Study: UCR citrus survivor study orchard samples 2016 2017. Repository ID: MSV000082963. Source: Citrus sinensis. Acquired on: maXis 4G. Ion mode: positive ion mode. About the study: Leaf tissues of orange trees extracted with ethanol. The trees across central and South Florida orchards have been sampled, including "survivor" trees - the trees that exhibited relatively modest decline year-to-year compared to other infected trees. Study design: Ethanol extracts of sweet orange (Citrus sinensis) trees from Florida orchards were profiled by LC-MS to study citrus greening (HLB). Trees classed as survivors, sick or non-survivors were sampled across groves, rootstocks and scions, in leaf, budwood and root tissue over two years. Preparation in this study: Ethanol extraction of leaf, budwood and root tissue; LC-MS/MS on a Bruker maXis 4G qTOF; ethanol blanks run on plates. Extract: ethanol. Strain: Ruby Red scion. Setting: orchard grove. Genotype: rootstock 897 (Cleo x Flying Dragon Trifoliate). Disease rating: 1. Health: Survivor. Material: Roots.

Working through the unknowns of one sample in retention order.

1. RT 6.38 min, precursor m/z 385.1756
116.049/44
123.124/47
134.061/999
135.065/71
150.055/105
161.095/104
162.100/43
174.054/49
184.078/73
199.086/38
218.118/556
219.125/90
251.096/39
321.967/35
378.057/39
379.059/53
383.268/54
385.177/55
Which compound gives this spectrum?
C21H25N2O5+; most likely C21H24N2O5 as [M+H]+. No structure assigned.
Assigned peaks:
m/z 116.049 C8H6N+
m/z 134.061 C8H8NO+
m/z 150.055 C8H8NO2+
m/z 161.095 C11H13O+
m/z 174.054 C10H8NO2+
m/z 218.118 C13H16NO2+ (C8H9NO3 lost)
m/z 385.177 precursor

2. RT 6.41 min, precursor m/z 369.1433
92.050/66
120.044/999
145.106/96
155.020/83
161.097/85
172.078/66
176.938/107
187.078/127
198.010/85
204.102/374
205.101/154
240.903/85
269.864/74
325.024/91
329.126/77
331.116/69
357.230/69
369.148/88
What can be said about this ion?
C20H21N2O5+; most likely C20H20N2O5 as [M+H]+. No structure assigned. A better scan would help confirm this.
Assigned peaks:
m/z 92.050 C6H6N+
m/z 120.044 C7H6NO+
m/z 204.102 C12H14NO2+ (C8H7NO3 lost)
m/z 205.101 C16H13+ (C4H8N2O5 lost)
m/z 369.148 precursor
Possible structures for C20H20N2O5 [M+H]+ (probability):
CC(C)C(C(=O)Nc1ccc(C(=O)O)cc1)N1C(=O)COc2ccccc21: 0.11
none of these: 0.89

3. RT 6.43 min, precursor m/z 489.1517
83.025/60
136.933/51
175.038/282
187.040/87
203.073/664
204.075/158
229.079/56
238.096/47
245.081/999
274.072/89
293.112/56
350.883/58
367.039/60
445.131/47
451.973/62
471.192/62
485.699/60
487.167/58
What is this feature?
Ion formula C28H25O8+; adduct and structure open. Class: Coumarins and derivatives. A better scan would help confirm this.
Assigned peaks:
m/z 175.038 C10H7O3+
m/z 187.040 C11H7O3+
m/z 245.081 C14H13O4+
m/z 445.131 C26H21O7+ (C2H4O lost)

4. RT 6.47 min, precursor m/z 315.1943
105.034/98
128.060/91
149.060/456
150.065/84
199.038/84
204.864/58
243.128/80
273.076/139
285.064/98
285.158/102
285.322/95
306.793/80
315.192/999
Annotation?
Ion formula probably C20H27O3+. A better scan would help confirm this.

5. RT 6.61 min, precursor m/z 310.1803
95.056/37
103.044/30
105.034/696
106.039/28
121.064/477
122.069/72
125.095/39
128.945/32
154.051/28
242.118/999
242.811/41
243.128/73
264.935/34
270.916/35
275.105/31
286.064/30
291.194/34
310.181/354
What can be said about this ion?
Ion formula probably C20H24NO2+. A better scan would help confirm this.
Assigned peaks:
m/z 105.034 C7H5O+
m/z 121.064 C8H9O+ (C12H15NO lost)
m/z 242.118 C15H16NO2+ (C5H8 lost)
m/z 310.181 precursor

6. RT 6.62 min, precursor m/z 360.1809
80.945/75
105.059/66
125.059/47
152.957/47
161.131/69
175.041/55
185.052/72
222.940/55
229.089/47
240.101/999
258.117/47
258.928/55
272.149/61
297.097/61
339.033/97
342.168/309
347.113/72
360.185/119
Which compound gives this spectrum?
C20H26NO5+; most likely C20H25NO5 as [M+H]+. No structure assigned. A better scan would help confirm this.
Assigned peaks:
m/z 125.059 C7H9O2+
m/z 240.101 C15H14NO2+ (C5H12O3 lost)
m/z 272.149 C13H22NO5+ (C7H4 lost)
m/z 342.168 C20H24NO4+ (H2O lost)

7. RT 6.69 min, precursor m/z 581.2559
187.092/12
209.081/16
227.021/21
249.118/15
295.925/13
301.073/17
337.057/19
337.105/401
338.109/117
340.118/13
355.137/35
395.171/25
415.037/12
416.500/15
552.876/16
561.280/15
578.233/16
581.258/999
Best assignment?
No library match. Formula candidates: C34H34FN4O4+, score 0.24; C31H35F2N4O5+, score 0.13.

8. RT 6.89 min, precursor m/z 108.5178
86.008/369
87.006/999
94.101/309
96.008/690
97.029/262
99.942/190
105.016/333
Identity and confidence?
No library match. No confident formula.

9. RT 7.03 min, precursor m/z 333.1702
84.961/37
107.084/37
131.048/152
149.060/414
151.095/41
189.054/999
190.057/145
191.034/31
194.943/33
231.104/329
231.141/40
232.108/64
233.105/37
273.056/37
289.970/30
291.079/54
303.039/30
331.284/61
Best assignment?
Ion formula probably C19H25O5+. This ion alone may not settle the call.
Assigned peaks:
m/z 131.048 C9H7O+
m/z 149.060 C9H9O2+ (C10H16O3 lost)
m/z 151.095 C6H15O4+ (C13H10O lost)
m/z 189.054 C11H9O3+ (C8H16O2 lost)

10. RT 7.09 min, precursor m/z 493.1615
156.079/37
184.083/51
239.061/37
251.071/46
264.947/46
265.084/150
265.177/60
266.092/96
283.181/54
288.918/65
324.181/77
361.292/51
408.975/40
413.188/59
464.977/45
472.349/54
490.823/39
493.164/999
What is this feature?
Ion formula probably C29H26NaO6+. A better scan would help confirm this.

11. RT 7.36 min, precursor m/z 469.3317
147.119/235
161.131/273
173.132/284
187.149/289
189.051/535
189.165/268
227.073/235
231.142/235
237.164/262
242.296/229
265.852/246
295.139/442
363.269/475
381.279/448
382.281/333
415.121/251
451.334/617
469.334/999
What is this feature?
Ion formula probably C30H45O4+. Much of the strong signal is not assigned to this ion.

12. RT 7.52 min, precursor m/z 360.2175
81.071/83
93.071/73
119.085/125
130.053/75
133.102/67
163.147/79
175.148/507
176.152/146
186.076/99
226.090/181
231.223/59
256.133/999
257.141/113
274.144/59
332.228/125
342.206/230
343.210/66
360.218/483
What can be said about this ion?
Ion formula probably C21H30NO4+.
Assigned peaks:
m/z 81.071 C6H9+
m/z 93.071 C7H9+
m/z 119.085 C9H11+
m/z 133.102 C10H13+
m/z 163.147 C12H19+ (C9H11NO4 lost)
m/z 175.148 C13H19+ (C8H11NO4 lost)
m/z 186.076 C8H12NO4+ (C13H18 lost)
m/z 256.133 C16H18NO2+ (C5H12O2 lost)
m/z 274.144 C16H20NO3+ (C5H10O lost)
m/z 342.206 C21H28NO3+ (H2O lost)
m/z 360.218 precursor

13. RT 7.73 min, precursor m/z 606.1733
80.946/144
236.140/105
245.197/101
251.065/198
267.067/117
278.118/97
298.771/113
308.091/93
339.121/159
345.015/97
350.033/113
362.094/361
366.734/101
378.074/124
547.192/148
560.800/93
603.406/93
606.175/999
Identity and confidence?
Tentatively Cn1c2c(OC3c4c(ccc5ccc(=O)oc45)OC(C)(C)C3O)c(O)ccc2c(=O)c2c(O)cc3c(c21)C=CC(C)(C)O3 or a related isomer (C33H29NO9, [M+Na]+). Class: Quinolines and derivatives. A better scan would help confirm this.
Assigned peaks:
m/z 236.140 C15H19NNa+
m/z 267.067 C7H16NaO9+
m/z 606.175 precursor
Possible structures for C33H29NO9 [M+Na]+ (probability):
Cn1c2c(OC3c4c(ccc5ccc(=O)oc45)OC(C)(C)C3O)c(O)ccc2c(=O)c2c(O)cc3c(c21)C=CC(C)(C)O3: 0.15
none of these: 0.85

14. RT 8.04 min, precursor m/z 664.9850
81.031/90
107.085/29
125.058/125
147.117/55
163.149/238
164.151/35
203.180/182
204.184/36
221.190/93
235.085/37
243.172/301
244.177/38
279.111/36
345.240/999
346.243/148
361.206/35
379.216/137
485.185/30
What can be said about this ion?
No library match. No confident formula. Fragments with one fitting formula: 163.149 C12H19+, 147.117 C11H15+.

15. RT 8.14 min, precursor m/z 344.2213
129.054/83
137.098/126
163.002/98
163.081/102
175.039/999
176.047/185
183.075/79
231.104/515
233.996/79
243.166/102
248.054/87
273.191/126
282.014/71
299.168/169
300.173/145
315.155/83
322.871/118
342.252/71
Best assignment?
Ion formula probably C21H30NO3+.
Assigned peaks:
m/z 129.054 C6H9O3+
m/z 175.039 C10H7O3+ (C11H23N lost)

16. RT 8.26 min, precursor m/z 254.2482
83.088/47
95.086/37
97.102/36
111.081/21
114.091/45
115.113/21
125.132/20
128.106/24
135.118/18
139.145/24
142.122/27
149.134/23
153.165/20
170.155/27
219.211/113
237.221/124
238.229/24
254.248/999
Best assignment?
Tentatively the lipid FA 16:1 amide (C16H31NO, [M+H]+).
Assigned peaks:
m/z 95.086 C7H11+ (C9H21NO lost)
m/z 97.102 C7H13+ (C9H19NO lost)
m/z 111.081 C7H11O+ (C9H21N lost)
m/z 114.091 C6H12NO+ (C10H20 lost)
m/z 115.113 C7H15O+ (C9H17N lost)
m/z 125.132 C9H17+ (C7H15NO lost)
m/z 128.106 C7H14NO+ (C9H18 lost)
m/z 142.122 C8H16NO+ (C8H16 lost)
m/z 170.155 C10H20NO+ (C6H12 lost)
m/z 219.211 C16H27+ (H2O + NH3 lost)
m/z 237.221 C16H29O+ (NH3 lost)
m/z 254.248 precursor

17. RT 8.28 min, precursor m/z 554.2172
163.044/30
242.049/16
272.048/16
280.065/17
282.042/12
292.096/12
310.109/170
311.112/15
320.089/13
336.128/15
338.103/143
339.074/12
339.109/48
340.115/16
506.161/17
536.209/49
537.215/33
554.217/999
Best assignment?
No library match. Formula candidates: C30H36NO7S+, score 0.13; C25H36N3O9S+, score 0.09. Losses from the precursor: H2O to 536.209.

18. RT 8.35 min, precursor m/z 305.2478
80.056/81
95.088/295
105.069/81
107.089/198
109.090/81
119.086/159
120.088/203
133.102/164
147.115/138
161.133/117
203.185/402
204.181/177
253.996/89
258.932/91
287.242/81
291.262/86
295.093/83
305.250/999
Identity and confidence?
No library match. No confident formula. Fragments with one fitting formula: 161.133 C12H17+, 133.102 C10H13+, 119.086 C9H11+.

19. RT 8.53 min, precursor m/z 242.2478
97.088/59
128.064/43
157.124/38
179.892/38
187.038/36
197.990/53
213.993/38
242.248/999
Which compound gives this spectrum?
Ion formula probably C15H32NO+. A better scan would help confirm this.

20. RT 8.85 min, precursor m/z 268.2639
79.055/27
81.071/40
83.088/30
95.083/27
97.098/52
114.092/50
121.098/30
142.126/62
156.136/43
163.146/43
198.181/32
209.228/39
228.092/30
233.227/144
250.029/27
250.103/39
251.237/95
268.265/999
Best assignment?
Tentatively the lipid FA 17:1 amide (C17H33NO, [M+H]+).

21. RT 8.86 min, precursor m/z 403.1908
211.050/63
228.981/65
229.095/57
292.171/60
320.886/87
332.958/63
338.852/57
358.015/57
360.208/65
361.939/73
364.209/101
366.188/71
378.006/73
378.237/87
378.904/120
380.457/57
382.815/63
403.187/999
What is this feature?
Ion formula probably C24H28NaO4+. This ion alone may not settle the call.

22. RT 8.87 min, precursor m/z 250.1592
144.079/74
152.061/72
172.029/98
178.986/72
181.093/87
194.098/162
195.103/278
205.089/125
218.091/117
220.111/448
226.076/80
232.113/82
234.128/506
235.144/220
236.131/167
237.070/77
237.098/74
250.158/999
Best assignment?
C18H20N+; most likely C18H19N as [M+H]+. No structure assigned.

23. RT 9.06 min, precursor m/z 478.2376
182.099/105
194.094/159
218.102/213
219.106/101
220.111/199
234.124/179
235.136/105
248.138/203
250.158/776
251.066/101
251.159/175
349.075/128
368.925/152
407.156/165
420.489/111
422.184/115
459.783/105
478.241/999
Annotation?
Reads as siloxane background ion. A better scan would help confirm this.

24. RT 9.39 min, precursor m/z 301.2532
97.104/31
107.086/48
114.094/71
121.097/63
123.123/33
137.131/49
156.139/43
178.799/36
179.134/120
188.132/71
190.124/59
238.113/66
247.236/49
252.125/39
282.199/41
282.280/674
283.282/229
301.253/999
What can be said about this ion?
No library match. No confident formula. Fragments with one fitting formula: 107.086 C8H11+.

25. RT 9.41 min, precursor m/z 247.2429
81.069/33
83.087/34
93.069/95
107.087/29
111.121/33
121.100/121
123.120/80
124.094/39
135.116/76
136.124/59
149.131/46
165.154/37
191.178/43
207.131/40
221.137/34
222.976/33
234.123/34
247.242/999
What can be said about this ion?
Ion formula probably C18H31+.
